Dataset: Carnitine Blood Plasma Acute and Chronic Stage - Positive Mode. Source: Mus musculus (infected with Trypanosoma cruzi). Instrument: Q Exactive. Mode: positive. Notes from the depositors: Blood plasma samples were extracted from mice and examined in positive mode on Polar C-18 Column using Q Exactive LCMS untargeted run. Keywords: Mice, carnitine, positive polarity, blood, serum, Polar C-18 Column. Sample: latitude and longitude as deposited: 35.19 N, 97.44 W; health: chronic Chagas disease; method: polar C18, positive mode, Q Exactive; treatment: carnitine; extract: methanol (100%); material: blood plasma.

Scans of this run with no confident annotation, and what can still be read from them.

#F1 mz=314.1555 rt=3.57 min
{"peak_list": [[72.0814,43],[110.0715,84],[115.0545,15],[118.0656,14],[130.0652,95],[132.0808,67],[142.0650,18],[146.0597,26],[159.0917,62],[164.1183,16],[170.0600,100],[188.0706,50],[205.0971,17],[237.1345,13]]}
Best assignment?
Fragments with one fitting formula: 142.0650 C10H8N+, 132.0808 C9H10N+, 130.0652 C9H8N+, 118.0656 C8H8N+, 115.0545 C9H7+, 110.0715 C5H8N3+, 72.0814 C4H10N+. Commonly read as 130.0652 (indole methylene), 110.0715 (histidine immonium), though other structures fit.

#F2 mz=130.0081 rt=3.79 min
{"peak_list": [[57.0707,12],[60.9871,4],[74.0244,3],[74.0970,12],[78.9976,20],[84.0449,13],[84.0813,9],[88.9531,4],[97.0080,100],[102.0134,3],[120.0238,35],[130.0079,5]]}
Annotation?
Reads as aluminium adduct ion (AlC3H5NO3+). Estimated probability 0.52.

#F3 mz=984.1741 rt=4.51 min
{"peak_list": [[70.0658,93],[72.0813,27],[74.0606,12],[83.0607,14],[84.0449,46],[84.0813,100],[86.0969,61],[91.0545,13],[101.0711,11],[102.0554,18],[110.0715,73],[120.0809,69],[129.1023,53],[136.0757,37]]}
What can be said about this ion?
Fragments with one fitting formula: 120.0809 C8H10N+, 110.0715 C5H8N3+, 102.0554 C4H8NO2+, 101.0711 C4H9N2O+, 91.0545 C7H7+, 86.0969 C5H12N+, 84.0813 C5H10N+, 84.0449 C4H6NO+, 83.0607 C4H7N2+, 74.0606 C3H8NO+, 72.0813 C4H10N+, 70.0658 C4H8N+. Commonly read as 120.0809 (phenylalanine immonium), 110.0715 (histidine immonium), 86.0969 (leucine or isoleucine immonium), though other structures fit.

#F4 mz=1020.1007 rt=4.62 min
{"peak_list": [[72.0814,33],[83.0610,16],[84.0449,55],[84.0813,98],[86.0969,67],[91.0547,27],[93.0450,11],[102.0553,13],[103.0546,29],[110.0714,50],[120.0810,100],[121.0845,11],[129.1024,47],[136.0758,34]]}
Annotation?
Fragments with one fitting formula: 136.0758 C8H10NO+, 129.1024 C6H13N2O+, 120.0810 C8H10N+, 110.0714 C5H8N3+, 103.0546 C8H7+, 102.0553 C4H8NO2+, 93.0450 C5H5N2+, 91.0547 C7H7+, 86.0969 C5H12N+, 84.0813 C5H10N+, 84.0449 C4H6NO+, 83.0610 C4H7N2+, 72.0814 C4H10N+. Commonly read as 136.0758 (tyrosine immonium), 120.0810 (phenylalanine immonium), 110.0714 (histidine immonium), though other structures fit.

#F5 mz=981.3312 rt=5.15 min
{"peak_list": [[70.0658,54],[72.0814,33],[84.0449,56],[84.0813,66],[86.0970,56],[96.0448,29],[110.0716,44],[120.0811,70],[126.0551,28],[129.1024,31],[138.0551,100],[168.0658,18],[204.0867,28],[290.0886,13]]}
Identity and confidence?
Fragments with one fitting formula: 168.0658 C8H10NO3+, 138.0551 C7H8NO2+, 129.1024 C6H13N2O+, 126.0551 C6H8NO2+, 120.0811 C8H10N+, 110.0716 C5H8N3+, 96.0448 C5H6NO+, 86.0970 C5H12N+, 84.0813 C5H10N+, 84.0449 C4H6NO+, 72.0814 C4H10N+, 70.0658 C4H8N+. Commonly read as 120.0811 (phenylalanine immonium), 110.0716 (histidine immonium), 86.0970 (leucine or isoleucine immonium), though other structures fit.

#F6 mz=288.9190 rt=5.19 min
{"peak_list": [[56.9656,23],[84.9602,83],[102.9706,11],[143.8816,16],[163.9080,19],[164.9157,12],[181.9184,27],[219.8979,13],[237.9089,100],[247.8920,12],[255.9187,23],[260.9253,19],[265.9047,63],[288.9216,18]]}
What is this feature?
Reads as inorganic or metal-containing ion. Estimated probability 0.80.

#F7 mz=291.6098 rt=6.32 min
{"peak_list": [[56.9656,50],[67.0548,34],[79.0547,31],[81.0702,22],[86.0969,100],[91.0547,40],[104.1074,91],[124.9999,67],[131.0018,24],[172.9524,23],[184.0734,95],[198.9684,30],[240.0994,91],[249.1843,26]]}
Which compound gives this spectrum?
Fragments with one fitting formula: 91.0547 C7H7+, 86.0969 C5H12N+, 81.0702 C6H9+, 79.0547 C6H7+, 67.0548 C5H7+. Commonly read as 91.0547 (benzyl or tropylium), though other structures fit.

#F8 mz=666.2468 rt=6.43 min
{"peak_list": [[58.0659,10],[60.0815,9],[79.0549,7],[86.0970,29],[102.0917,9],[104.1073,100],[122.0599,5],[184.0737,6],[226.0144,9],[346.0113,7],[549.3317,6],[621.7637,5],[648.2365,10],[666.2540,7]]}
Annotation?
Formula candidates: C24H44NO20+, score 0.69. If right, neutral C24H43NO20, [M+H]+. Assuming C24H44NO20+: main product ions: 648.2365 C24H42NO19+, 346.0113 C4H12NO17+, 122.0599 C7H8NO+, 104.1073 C5H14NO+, 102.0917 C5H12NO+, 86.0970 C5H12N+, 79.0549 C6H7+, 60.0815 C3H10N+, 58.0659 C3H8N+.

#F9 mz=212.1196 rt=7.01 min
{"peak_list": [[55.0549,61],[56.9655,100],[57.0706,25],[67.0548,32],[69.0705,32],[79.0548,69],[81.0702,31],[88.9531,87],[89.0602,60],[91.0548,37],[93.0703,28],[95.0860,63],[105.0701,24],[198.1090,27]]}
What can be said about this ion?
Fragments with one fitting formula: 105.0701 C8H9+, 95.0860 C7H11+, 93.0703 C7H9+, 91.0548 C7H7+, 81.0702 C6H9+, 79.0548 C6H7+, 69.0705 C5H9+, 67.0548 C5H7+, 57.0706 C4H9+, 55.0549 C4H7+. Commonly read as 91.0548 (benzyl or tropylium), though other structures fit.

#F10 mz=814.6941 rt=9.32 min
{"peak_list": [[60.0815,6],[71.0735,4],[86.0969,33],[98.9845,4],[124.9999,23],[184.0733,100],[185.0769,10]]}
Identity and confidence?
Fragments with one fitting formula: 86.0969 C5H12N+, 60.0815 C3H10N+.

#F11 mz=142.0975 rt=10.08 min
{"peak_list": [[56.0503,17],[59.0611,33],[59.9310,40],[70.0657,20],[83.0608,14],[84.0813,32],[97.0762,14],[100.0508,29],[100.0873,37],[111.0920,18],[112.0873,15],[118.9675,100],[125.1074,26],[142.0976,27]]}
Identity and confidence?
Composition C6H12N3O+; not identified further. Estimated probability 0.93.
Assigned peaks: 56.0503: C3H6N+ (loss of C3H6N2O) | 59.0611: C2H7N2+ (loss of C4H5NO) | 70.0657: C4H8N+ (loss of C2H4N2O) | 83.0608: C4H7N2+ (loss of C2H5NO) | 84.0813: C5H10N+ (loss of CH2N2O) | 97.0762: C5H9N2+ (loss of CH3NO) | 100.0508: C3H6N3O+ (loss of C3H6) | 100.0873: C4H10N3+ (loss of C2H2O) | 112.0873: C5H10N3+ (loss of CH2O) | 142.0976: precursor

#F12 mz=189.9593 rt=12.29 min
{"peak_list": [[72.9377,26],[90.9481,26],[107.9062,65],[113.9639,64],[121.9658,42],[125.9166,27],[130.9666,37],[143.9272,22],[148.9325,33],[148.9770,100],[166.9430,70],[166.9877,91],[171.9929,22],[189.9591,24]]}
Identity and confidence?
Reads as inorganic or metal-containing ion. Estimated probability 0.80.
